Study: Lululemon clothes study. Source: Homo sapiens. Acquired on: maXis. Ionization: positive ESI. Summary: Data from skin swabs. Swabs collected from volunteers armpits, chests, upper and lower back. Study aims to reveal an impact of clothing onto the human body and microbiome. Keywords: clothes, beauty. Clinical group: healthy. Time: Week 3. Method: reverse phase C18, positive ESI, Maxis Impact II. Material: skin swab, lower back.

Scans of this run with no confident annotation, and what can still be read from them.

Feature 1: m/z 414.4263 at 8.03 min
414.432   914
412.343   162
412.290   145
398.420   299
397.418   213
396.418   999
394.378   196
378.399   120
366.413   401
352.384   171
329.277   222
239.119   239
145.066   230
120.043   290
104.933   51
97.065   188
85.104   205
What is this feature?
Best ion formula, uncertain: C26H56NO2+. A better scan would help confirm this.

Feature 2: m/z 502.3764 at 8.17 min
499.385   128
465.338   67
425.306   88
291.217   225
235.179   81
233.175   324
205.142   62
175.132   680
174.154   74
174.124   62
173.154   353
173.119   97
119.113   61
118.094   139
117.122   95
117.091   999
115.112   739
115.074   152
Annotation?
Ranked ion formulas (unconfirmed): C27H52NO7+ (score 0.12, explains 72%). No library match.

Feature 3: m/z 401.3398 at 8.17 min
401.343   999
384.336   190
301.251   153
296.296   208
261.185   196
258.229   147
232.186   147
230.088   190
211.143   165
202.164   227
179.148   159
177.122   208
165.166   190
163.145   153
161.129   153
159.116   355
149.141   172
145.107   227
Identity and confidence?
Best ion formula, uncertain: C27H45O2+. Much of the strong signal is not assigned to this ion.

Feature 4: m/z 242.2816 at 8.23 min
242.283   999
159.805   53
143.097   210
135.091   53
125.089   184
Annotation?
Best ion formula, uncertain: C16H36N+. A better scan would help confirm this.

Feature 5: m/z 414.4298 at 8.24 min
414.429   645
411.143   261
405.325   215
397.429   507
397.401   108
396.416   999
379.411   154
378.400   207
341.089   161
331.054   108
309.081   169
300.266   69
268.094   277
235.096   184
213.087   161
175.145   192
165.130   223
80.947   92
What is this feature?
Best ion formula, uncertain: C26H56NO2+. A better scan would help confirm this.

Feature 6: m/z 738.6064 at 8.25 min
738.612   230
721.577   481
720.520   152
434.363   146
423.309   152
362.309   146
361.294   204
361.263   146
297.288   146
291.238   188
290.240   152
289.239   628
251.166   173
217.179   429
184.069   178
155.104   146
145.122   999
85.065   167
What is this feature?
Mass differences fit NH3 to 721.577. No formula scored well. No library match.

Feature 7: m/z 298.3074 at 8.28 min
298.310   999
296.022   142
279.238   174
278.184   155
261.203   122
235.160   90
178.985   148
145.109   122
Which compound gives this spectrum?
Best ion formula, uncertain: C19H40NO+. A better scan would help confirm this.

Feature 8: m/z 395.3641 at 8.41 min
395.366   999 = C29H47+ (precursor)
393.296   81
302.299   73
290.298   68
289.289   73 = C21H37+ (C8H10 lost)
275.271   92 = C20H35+ (C9H12 lost)
255.212   77 = C19H27+ (C10H20 lost)
241.195   103 = C18H25+ (C11H22 lost)
219.215   66
173.131   132 = C13H17+
161.133   88 = C12H17+
159.116   185 = C12H15+
145.100   171 = C11H13+
131.091   73
117.069   72 = C9H9+
109.101   81 = C8H13+
105.073   95
97.102   112 = C7H13+
What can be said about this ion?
Best ion formula, uncertain: C29H47+. A better scan would help confirm this. (p = 0.76).
Ranked candidates for C29H46 [M+H]+: C=C1CCC(C)CC1=CC=C1CCCC2(C)C1CCC2C(C)C=CC(C)C(C)C, p=9%; C=C1C(C)CC(=CC=C2CCCC3(C)C2CCC3C(C)C=CCC(C)C)CC1C, p=5%; C=C1CCC(C)CC1=CC=C1CCCC2(C)C1CCC2C(C)CC=CCC(C)C, p=4%; not listed, p=82%

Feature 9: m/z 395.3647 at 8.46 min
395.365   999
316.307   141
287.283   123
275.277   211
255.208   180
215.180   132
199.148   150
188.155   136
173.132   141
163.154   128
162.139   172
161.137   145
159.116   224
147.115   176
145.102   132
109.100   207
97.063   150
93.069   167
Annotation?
Best ion formula, uncertain: C29H47+. A better scan would help confirm this.

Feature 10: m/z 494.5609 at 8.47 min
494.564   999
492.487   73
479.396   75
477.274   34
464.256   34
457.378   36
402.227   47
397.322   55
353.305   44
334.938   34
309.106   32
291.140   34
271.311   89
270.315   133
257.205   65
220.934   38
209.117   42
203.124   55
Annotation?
Best ion formula, uncertain: C34H72N+. A better scan would help confirm this.

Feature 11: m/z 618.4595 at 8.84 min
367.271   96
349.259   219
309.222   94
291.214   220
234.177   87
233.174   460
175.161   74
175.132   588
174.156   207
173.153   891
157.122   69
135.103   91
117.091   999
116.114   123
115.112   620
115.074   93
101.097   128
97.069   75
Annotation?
Ranked ion formulas (unconfirmed): C33H64NO9+ (score 0.21, explains 79%). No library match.

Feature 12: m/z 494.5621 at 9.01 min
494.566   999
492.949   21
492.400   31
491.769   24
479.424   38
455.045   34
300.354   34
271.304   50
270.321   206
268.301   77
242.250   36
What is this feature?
Best ion formula, uncertain: C34H72N+.

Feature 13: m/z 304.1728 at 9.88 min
288.161   61
268.196   97
267.163   149
253.914   143
244.141   128
114.063   87
113.062   999 = C6H9O2+ (C8H17NO4 lost)
What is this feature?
C14H26NO6+; most likely C14H22O6 as [M+NH4]+. No structure assigned. A better scan would help confirm this. (p = 0.71).
Ranked candidates for C14H22O6 [M+NH4]+: C=C(C)C(=O)OCCOCCOCCOC(=O)C(=C)C, p=36%; CC=CC(=O)OCCOCCOCCOC(=O)C=CC, p=3%; not listed, p=61%

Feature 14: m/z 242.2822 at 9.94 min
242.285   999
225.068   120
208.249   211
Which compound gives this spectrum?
Best ion formula, uncertain: C16H36N+. A better scan would help confirm this.

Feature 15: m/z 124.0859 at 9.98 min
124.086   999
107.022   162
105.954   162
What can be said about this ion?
The ion is C6H10N3+. A better scan would help confirm this.
